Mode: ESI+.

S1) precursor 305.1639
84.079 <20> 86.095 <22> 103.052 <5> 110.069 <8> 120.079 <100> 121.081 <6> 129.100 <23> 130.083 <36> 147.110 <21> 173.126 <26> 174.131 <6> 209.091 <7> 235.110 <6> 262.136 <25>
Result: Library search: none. No formula scored well. Low-mass fragments fit 86.095 C5H12N+, 84.079 C5H10N+. It comes off at 165 s.

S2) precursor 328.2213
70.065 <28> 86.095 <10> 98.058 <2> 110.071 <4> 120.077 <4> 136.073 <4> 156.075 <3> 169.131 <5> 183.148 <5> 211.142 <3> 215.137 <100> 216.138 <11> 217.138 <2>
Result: Tentatively Ile-Pro-Val, CCC(C)C(N)C(=O)N1CCCC1C(=O)NC(C(=O)O)C(C)C or a related isomer (C16H29N3O4, [M+H]+). Confidence 0.52. It comes off at 166 s.
Peaks: 70.065 = C4H8N+ | 86.095 = C5H12N+ | 136.073 = C8H10NO+ | 169.131 = C9H17N2O+ | 183.148 = C10H19N2O+ | 215.137 = C10H19N2O3+
Candidates for C16H29N3O4 [M+H]+, with the chance of each: Leu-Pro-Val, CC(C)CC(N)C(=O)N1CCCC1C(=O)NC(C(=O)O)C(C)C 0.27 | Ile-Pro-Val, CCC(C)C(N)C(=O)N1CCCC1C(=O)NC(C(=O)O)C(C)C 0.23 | other 0.50

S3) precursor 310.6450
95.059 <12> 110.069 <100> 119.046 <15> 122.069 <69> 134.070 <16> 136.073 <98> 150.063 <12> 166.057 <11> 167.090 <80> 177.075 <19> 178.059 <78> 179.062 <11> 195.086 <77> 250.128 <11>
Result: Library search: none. No formula scored well. It comes off at 166 s.

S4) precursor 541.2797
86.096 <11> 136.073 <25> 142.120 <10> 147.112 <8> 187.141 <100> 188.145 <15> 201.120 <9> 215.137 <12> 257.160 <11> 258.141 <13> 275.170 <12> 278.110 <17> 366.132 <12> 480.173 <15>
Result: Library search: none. No formula scored well. Low-mass fragments fit 86.096 C5H12N+. It comes off at 167 s.

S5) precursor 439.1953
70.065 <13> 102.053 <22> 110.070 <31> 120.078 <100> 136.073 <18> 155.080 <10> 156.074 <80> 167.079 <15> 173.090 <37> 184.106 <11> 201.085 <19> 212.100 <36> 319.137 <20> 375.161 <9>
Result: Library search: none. Ranked ion formulas (unconfirmed): C23H27N4O5+, score 0.17. Low-mass fragments fit 102.053 C4H8NO2+, 70.065 C4H8N+. It comes off at 169 s.

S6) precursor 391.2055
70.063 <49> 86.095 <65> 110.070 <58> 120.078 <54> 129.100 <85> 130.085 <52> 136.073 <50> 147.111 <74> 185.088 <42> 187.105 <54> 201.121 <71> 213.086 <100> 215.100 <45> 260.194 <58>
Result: Best ion formula, uncertain: C17H31N2O8+. The call may need more than this one scan. Confidence 0.60. It comes off at 170 s.
Peaks: 70.063 = C4H8N+ | 86.095 = C5H12N+ | 129.100 = C6H13N2O+ | 130.085 = C6H12NO2+ | 136.073 = C8H10NO+ | 147.111 = C6H15N2O2+ | 185.088 = C8H13N2O3+ | 187.105 = C8H15N2O3+ | 201.121 = C9H17N2O3+ | 213.086 = C9H13N2O4+ | 215.100 = C9H15N2O4+

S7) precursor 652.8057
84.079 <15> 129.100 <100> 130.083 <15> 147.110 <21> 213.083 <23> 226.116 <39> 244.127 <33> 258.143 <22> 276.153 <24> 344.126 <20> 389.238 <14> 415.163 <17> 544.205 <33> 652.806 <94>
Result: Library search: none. No formula scored well. Low-mass fragments fit 147.110 C6H15N2O2+, 84.079 C5H10N+. It comes off at 172 s.

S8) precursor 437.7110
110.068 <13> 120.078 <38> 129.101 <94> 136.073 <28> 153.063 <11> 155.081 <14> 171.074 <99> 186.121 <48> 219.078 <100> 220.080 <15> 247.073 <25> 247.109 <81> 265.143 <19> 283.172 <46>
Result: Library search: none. No formula scored well. It comes off at 173 s.

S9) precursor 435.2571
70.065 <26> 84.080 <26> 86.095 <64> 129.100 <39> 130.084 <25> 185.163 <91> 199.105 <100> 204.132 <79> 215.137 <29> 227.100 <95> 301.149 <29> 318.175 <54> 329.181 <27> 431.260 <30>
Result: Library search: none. No formula scored well. Low-mass fragments fit 86.095 C5H12N+, 84.080 C5H10N+, 70.065 C4H8N+. It comes off at 174 s.

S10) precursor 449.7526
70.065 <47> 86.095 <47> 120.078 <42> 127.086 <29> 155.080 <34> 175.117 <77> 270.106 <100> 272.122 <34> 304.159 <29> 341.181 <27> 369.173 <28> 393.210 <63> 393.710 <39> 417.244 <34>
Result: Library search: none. No formula scored well. Low-mass fragments fit 86.095 C5H12N+, 70.065 C4H8N+. It comes off at 176 s.

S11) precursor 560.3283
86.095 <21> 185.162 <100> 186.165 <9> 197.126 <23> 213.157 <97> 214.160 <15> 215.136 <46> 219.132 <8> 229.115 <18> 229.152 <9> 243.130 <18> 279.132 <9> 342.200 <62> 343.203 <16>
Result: Tentatively CCC(C)C(NC(=O)C(NC(=O)C(CC(C)C)NC(=O)C(N)CCC(=O)O)C(C)C)C(=O)NC(CO)C(=O)O or a related isomer (C25H45N5O9, [M+H]+). Confidence 0.52. It comes off at 176 s.
Peaks: 86.095 = C5H12N+ | 185.162 = C10H21N2O+ | 197.126 = C10H17N2O2+ | 213.157 = C11H21N2O2+ | 215.136 = C10H19N2O3+ | 219.132 = C9H19N2O4+ | 229.115 = C10H17N2O4+ | 229.152 = C11H21N2O3+ | 243.130 = C11H19N2O4+ | 279.132 = C14H19N2O4+ | 342.200 = C16H28N3O5+

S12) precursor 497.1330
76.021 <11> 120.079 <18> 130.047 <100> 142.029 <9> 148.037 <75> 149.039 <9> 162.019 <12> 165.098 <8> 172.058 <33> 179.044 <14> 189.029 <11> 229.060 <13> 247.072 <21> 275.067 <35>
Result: C20H25N4O9S+; most likely C20H24N4O9S as [M+H]+. No structure assigned. Class: Carboxylic acids and derivatives. Confidence 0.79. It comes off at 177 s.
Peaks: 76.021 = C2H6NS+ | 130.047 = C5H8NO3+ | 162.019 = C5H8NO3S+ | 172.058 = C7H10NO4+ | 179.044 = C8H7N2O3+
Candidates for C20H24N4O9S [M+H]+, with the chance of each: CC(=O)NC(CCC(=O)NC(CSC(=O)c1ccccc1NC=O)C(=O)NCC(=O)O)C(=O)O (in silico) 0.10 | other 0.90

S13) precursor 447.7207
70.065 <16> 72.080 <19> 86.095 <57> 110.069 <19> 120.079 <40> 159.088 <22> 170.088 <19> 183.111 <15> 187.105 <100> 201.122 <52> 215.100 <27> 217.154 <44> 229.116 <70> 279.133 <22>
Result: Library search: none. No formula scored well. Low-mass fragments fit 86.095 C5H12N+, 72.080 C4H10N+, 70.065 C4H8N+. It comes off at 178 s.

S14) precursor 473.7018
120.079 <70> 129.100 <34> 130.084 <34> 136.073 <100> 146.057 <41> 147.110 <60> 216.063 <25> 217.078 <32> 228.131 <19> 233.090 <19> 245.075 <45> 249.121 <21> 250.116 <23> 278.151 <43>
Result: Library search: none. No formula scored well. Low-mass fragments fit 147.110 C6H15N2O2+. It comes off at 179 s.

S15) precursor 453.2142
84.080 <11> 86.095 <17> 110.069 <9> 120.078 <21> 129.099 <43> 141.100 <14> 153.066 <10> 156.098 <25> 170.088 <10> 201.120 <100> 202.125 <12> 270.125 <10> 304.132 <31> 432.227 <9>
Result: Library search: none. No formula scored well. Low-mass fragments fit 86.095 C5H12N+, 84.080 C5H10N+. It comes off at 180 s.

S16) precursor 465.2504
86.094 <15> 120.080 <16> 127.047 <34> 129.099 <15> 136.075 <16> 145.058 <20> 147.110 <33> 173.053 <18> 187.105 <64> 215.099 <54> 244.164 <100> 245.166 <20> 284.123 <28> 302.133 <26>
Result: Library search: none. No formula scored well. Low-mass fragments fit 145.058 C5H9N2O3+, 86.094 C5H12N+. It comes off at 181 s.

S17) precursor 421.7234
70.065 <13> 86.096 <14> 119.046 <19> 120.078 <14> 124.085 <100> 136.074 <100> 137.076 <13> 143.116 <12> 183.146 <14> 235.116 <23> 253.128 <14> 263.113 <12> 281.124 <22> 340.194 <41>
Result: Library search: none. No formula scored well. Low-mass fragments fit 86.096 C5H12N+, 70.065 C4H8N+. It comes off at 182 s.

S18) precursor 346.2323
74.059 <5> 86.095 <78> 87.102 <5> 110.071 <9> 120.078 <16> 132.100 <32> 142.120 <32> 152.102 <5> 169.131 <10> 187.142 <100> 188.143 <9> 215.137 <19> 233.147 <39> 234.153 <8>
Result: C16H32N3O5+; most likely C16H31N3O5 as [M+H]+. No structure assigned. This scan alone may not settle the call. Confidence 0.90. It comes off at 183 s.
Peaks: 74.059 = C3H8NO+ | 86.095 = C5H12N+ | 110.071 = C5H8N3+ | 132.100 = C6H14NO2+ | 142.120 = C8H16NO+ | 152.102 = C4H14N3O3+ | 169.131 = C9H17N2O+ | 187.142 = C9H19N2O2+ | 215.137 = C10H19N2O3+ | 233.147 = C10H21N2O4+

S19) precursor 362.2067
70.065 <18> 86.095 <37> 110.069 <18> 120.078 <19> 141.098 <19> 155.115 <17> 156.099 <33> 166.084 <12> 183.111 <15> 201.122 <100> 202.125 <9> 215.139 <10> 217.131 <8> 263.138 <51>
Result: Best ion formula, uncertain: C19H28N3O4+. Confidence 0.65. It comes off at 183 s.
Peaks: 70.065 = C4H8N+ | 86.095 = C5H12N+ | 110.069 = C5H8N3+ | 155.115 = C8H15N2O+ | 156.099 = C8H14NO2+ | 166.084 = C9H12NO2+ | 183.111 = C9H15N2O2+ | 201.122 = C9H17N2O3+ | 217.131 = C13H17N2O+ | 263.138 = C14H19N2O3+ (loss of C5H9NO)
Candidates for C19H27N3O4 [M+H]+, with the chance of each: Val-Pro-Phe, CC(C)C(N)C(=O)N1CCCC1C(=O)NC(Cc1ccccc1)C(=O)O 0.12 | other 0.88

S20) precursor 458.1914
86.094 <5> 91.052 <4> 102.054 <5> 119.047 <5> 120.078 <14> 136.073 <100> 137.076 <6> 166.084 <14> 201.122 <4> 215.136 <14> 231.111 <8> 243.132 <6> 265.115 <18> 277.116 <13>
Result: Tentatively Tyr-Glu-Phe, NC(Cc1ccc(O)cc1)C(=O)NC(CCC(=O)O)C(=O)NC(Cc1ccccc1)C(=O)O or a related isomer (C23H27N3O7, [M+H]+). Confidence 0.63. It comes off at 184 s.
Peaks: 86.094 = C5H12N+ | 102.054 = C4H8NO2+ | 136.073 = C8H10NO+ | 166.084 = C9H12NO2+ | 201.122 = C9H17N2O3+ | 215.136 = C10H19N2O3+ | 231.111 = C13H15N2O2+ | 243.132 = C11H19N2O4+ | 265.115 = C13H17N2O4+ | 277.116 = C14H17N2O4+
Candidates for C23H27N3O7 [M+H]+, with the chance of each: Tyr-Glu-Phe, NC(Cc1ccc(O)cc1)C(=O)NC(CCC(=O)O)C(=O)NC(Cc1ccccc1)C(=O)O 0.63 | Tyr-Phe-Glu, NC(Cc1ccc(O)cc1)C(=O)NC(Cc1ccccc1)C(=O)NC(CCC(=O)O)C(=O)O 0.04 | other 0.33

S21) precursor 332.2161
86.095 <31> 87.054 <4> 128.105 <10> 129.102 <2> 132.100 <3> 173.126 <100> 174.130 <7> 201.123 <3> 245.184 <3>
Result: Tentatively Ser-Ile-Leu, CCC(C)C(NC(=O)C(N)CO)C(=O)NC(CC(C)C)C(=O)O or a related isomer (C15H29N3O5, [M+H]+). Class: Carboxylic acids and derivatives. Confidence 0.51. It comes off at 184 s.
Peaks: 86.095 = C5H12N+ | 128.105 = C7H14NO+ | 173.126 = C8H17N2O2+
Candidates for C15H29N3O5 [M+H]+, with the chance of each: Ser-Ile-Ile, CCC(C)C(NC(=O)C(NC(=O)C(N)CO)C(C)CC)C(=O)O 0.16 | Ser-Ile-Leu, CCC(C)C(NC(=O)C(N)CO)C(=O)NC(CC(C)C)C(=O)O 0.10 | Ser-Leu-Leu, CC(C)CC(NC(=O)C(CC(C)C)NC(=O)C(N)CO)C(=O)O 0.04 | Ser-Leu-Ile, CCC(C)C(NC(=O)C(CC(C)C)NC(=O)C(N)CO)C(=O)O 0.04 | other 0.66

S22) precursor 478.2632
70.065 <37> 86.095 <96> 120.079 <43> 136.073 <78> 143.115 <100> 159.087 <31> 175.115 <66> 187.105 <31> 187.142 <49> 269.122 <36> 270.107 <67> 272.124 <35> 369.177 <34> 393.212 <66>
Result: C23H36N5O6+; most likely C23H35N5O6 as [M+H]+. No structure assigned. This scan alone may not settle the call. Confidence 0.83. It comes off at 186 s.
Peaks: 70.065 = C4H8N+ | 86.095 = C5H12N+ | 136.073 = C8H10NO+ | 143.115 = C7H15N2O+ | 187.105 = C8H15N2O3+ | 187.142 = C9H19N2O2+ | 269.122 = C11H17N4O4+ | 369.177 = C21H25N2O4+
Candidates for C23H35N5O6 [M+H]+, with the chance of each: CC(C)CC(NC(=O)C(CCC(N)=O)NC(=O)C(C)NC(=O)C(N)Cc1ccccc1)C(=O)O (in silico) 0.11 | other 0.89

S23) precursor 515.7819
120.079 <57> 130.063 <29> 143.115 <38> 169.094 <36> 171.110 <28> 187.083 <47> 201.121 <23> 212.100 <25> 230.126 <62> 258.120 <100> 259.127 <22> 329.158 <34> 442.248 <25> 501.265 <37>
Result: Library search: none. No formula scored well. It comes off at 188 s.

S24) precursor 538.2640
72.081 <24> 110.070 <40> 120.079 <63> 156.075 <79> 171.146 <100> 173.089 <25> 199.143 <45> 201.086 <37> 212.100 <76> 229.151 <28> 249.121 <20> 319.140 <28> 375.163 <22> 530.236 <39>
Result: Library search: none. No formula scored well. Low-mass fragments fit 72.081 C4H10N+. It comes off at 189 s.

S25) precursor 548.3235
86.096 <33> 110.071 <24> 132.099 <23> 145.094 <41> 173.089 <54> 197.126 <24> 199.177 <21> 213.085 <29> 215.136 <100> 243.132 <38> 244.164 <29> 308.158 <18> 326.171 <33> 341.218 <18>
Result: Best ion formula, uncertain: C24H46N5O9+. This ion alone may not settle the call. Confidence 0.68. It comes off at 189 s.
Peaks: 86.096 = C5H12N+ | 110.071 = C5H8N3+ | 132.099 = C6H14NO2+ | 197.126 = C10H17N2O2+ | 199.177 = C11H23N2O+ | 213.085 = C9H13N2O4+ | 215.136 = C10H19N2O3+ | 243.132 = C11H19N2O4+ | 326.171 = C15H24N3O5+

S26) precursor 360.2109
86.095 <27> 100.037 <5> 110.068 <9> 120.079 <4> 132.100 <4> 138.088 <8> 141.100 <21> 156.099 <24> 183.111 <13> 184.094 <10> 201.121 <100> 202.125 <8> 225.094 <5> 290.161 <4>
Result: Tentatively Asp-Leu-Ile, CCC(C)C(NC(=O)C(CC(C)C)NC(=O)C(N)CC(=O)O)C(=O)O or a related isomer (C16H29N3O6, [M+H]+). Confidence 0.51. It comes off at 190 s.
Peaks: 86.095 = C5H12N+ | 100.037 = C4H6NO2+ | 132.100 = C6H14NO2+ | 138.088 = C8H12NO+ | 141.100 = C7H13N2O+ | 156.099 = C8H14NO2+ | 183.111 = C9H15N2O2+ | 184.094 = C9H14NO3+ | 201.121 = C9H17N2O3+
Candidates for C16H29N3O6 [M+H]+, with the chance of each: Asp-Ile-Ile, CCC(C)C(NC(=O)C(NC(=O)C(N)CC(=O)O)C(C)CC)C(=O)O 0.11 | Asp-Leu-Ile, CCC(C)C(NC(=O)C(CC(C)C)NC(=O)C(N)CC(=O)O)C(=O)O 0.08 | Asp-Leu-Leu, CC(C)CC(NC(=O)C(CC(C)C)NC(=O)C(N)CC(=O)O)C(=O)O 0.07 | Asp-Ile-Leu, CCC(C)C(NC(=O)C(N)CC(=O)O)C(=O)NC(CC(C)C)C(=O)O 0.07 | other 0.67

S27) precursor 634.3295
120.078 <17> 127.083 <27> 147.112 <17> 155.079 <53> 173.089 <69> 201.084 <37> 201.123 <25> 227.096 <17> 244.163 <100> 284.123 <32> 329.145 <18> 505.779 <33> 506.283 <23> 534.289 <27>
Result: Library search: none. No formula scored well. It comes off at 191 s.

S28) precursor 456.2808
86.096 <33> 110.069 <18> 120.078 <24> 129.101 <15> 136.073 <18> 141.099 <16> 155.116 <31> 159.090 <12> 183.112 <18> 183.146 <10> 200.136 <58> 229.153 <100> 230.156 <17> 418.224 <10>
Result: C21H38N5O6+; most likely C21H37N5O6 as [M+H]+. No structure assigned. Confidence 0.87. It comes off at 195 s.
Peaks: 86.096 = C5H12N+ | 110.069 = C5H8N3+ | 129.101 = C6H13N2O+ | 155.116 = C8H15N2O+ | 159.090 = C10H11N2+ | 183.112 = C9H15N2O2+ | 200.136 = C9H18N3O2+ | 229.153 = C11H21N2O3+

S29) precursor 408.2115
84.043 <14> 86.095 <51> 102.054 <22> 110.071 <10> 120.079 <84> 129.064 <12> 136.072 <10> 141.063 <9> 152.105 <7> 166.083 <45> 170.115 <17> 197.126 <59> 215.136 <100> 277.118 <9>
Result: Tentatively Glu-Ile-Phe, CCC(C)C(NC(=O)C(N)CCC(=O)O)C(=O)NC(Cc1ccccc1)C(=O)O or a related isomer (C20H29N3O6, [M+H]+). Class: Polypeptides. Confidence 0.53. It comes off at 198 s.
Peaks: 84.043 = C4H6NO+ | 86.095 = C5H12N+ | 102.054 = C4H8NO2+ | 110.071 = C5H8N3+ | 129.064 = C5H9N2O2+ | 141.063 = C6H9N2O2+ | 152.105 = C9H14NO+ | 166.083 = C9H12NO2+ | 170.115 = C9H16NO2+ | 197.126 = C10H17N2O2+ | 215.136 = C10H19N2O3+
Candidates for C20H29N3O6 [M+H]+, with the chance of each: Glu-Leu-Phe, CC(C)CC(NC(=O)C(N)CCC(=O)O)C(=O)NC(Cc1ccccc1)C(=O)O 0.30 | Glu-Ile-Phe, CCC(C)C(NC(=O)C(N)CCC(=O)O)C(=O)NC(Cc1ccccc1)C(=O)O 0.28 | other 0.42

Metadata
Organism: Mus musculus
Acquired on: impact
Run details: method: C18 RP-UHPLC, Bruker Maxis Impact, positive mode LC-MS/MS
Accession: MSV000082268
